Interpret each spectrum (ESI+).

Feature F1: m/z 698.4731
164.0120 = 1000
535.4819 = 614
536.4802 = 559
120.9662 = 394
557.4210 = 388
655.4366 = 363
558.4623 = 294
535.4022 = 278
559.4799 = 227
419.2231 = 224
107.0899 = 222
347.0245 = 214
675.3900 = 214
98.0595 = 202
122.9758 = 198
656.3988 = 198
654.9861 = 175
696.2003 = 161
Probably PE 31:1, C36H70NO8P, as [M+Na]+. Elutes at 11.2 min.
Fragment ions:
- 655.4366 C34H65NaO8P+ (C2H5N lost)
- 535.4819 C31H68O4P+
- 419.2231 C20H36O7P+
- 98.0595 C5H8NO+

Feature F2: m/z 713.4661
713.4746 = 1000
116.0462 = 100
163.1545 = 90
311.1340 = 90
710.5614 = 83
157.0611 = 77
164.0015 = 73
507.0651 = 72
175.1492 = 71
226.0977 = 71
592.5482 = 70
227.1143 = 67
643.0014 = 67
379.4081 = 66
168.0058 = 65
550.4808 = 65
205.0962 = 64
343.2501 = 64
By mass alone: 163.1545 C6H19N4O+. No confident formula. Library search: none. Elutes at 11.4 min.

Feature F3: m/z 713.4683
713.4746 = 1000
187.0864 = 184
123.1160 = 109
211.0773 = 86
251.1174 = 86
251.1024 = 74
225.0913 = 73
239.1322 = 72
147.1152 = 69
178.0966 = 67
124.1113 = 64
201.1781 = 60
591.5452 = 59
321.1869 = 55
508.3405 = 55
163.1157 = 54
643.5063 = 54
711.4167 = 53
No confident formula. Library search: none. Elutes at 11.6 min.

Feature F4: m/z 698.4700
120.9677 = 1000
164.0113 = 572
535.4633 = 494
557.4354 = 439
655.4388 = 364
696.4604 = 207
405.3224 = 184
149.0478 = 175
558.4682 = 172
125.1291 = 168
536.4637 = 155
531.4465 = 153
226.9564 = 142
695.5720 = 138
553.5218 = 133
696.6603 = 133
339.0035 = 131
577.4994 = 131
Tentatively the lipid PE 31:1 (C36H70NO8P, [M+Na]+). Elutes at 11.7 min.
Fragment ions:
- 577.4994 C33H70O5P+
- 558.4682 C32H65NO4P+
- 553.5218 C35H69O4+
- 149.0478 C8H7NO2+•
- 120.9677 C2H2O4P+

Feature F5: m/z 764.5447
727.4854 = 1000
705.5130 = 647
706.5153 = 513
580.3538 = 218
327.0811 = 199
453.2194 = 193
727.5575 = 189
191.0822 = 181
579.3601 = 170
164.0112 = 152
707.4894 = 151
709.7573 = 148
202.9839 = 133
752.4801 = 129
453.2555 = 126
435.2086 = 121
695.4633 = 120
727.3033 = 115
Ion formula probably C40H79NO10P+. This scan alone may not settle the call. Elutes at 11.9 min.

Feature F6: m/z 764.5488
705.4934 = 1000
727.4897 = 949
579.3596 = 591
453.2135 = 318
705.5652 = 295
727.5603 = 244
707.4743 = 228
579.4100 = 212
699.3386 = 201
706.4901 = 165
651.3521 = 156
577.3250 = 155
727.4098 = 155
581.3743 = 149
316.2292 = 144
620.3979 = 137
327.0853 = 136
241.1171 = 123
Ion formula probably C40H79NO10P+. This scan alone may not settle the call. Some main peaks are unassigned, so the spectrum may be mixed. Elutes at 11.9 min.

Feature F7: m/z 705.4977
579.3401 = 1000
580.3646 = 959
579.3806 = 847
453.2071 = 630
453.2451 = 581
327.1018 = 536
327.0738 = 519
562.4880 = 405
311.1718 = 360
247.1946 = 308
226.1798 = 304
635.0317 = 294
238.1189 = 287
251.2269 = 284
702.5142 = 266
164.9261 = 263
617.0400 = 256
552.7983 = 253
Ion formula probably C45H70O4P+. This scan alone may not settle the call. Elutes at 12.1 min.

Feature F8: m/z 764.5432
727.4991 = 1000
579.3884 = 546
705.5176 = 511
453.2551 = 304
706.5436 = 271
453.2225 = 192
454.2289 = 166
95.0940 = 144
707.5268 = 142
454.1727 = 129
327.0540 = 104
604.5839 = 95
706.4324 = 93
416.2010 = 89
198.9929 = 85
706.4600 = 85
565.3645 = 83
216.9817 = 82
Ion formula probably C40H79NO10P+. Elutes at 12.1 min.

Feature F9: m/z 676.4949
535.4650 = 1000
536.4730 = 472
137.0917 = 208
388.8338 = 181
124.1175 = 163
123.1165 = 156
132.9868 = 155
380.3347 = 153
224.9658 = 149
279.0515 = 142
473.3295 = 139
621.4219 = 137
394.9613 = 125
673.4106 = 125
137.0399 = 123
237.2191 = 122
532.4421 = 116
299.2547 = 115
Tentatively the lipid PE 31:1 (C36H70NO8P, [M+H]+). This scan alone may not settle the call. Elutes at 12.1 min.
Fragment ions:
- 123.1165 C9H15+

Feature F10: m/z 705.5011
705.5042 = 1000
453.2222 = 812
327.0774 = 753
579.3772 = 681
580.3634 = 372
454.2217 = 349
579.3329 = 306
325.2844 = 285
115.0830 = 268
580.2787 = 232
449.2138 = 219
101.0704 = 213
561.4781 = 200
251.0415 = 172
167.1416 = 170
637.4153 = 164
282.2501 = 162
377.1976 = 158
Ion formula probably C45H70O4P+. This scan alone may not settle the call. Elutes at 12.1 min.

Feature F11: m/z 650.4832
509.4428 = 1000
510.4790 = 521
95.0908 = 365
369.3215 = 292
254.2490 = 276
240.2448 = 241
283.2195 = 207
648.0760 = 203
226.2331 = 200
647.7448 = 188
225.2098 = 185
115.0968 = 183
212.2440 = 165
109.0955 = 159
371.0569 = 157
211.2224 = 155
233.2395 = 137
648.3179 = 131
By mass alone: 115.0968 C4H11N4+. No confident formula. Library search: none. Elutes at 12.2 min.

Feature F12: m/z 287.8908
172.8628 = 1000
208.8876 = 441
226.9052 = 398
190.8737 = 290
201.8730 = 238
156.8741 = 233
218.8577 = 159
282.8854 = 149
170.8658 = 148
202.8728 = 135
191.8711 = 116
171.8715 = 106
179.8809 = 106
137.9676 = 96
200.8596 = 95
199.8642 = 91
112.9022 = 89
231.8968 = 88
Ion formula probably C4H5Cl2KNO5S+. This scan alone may not settle the call. Elutes at 12.5 min.
Fragment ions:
- 202.8728 CH2Cl2KO3S+ (C3H3NO2 lost)
- 172.8628 Cl2KO2S+

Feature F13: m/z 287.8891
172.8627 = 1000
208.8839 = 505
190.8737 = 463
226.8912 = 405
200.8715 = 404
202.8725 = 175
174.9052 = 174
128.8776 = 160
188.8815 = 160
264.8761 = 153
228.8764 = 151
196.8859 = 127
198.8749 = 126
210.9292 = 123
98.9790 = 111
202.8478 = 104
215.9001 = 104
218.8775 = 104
Ion formula probably C4H5Cl2KNO5S+. This scan alone may not settle the call. Elutes at 12.5 min.

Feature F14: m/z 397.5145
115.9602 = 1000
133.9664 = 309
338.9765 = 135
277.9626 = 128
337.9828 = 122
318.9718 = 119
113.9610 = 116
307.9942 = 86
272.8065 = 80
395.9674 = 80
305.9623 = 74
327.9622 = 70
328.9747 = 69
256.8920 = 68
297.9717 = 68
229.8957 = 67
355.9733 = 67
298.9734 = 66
Likely inorganic or metal-containing ion. This scan alone may not settle the call. Elutes at 12.8 min.

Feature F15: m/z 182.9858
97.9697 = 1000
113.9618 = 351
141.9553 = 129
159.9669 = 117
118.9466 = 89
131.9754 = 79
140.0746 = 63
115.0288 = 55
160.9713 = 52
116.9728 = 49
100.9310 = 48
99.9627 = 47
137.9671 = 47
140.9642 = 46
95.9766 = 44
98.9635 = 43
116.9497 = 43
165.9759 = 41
Likely inorganic or metal-containing ion. Elutes at 12.9 min.

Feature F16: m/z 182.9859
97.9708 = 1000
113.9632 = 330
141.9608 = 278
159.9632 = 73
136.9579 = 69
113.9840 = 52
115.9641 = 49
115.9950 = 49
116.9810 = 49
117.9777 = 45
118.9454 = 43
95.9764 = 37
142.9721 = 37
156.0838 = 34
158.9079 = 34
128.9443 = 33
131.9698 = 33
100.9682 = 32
Likely inorganic or metal-containing ion. Elutes at 12.9 min.

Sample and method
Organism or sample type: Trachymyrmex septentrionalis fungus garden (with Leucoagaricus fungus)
Instrument: maXis
Latitude and longitude as deposited: 35.86 N, 78.76 W
Material: fungus garden
Method: UPLC C18 reversed phase, maXis Q-TOF, ESI positive
Extract: dichloromethane-methanol 2:1
Setting: North Carolina (colony collection site)
Health: healthy
Title: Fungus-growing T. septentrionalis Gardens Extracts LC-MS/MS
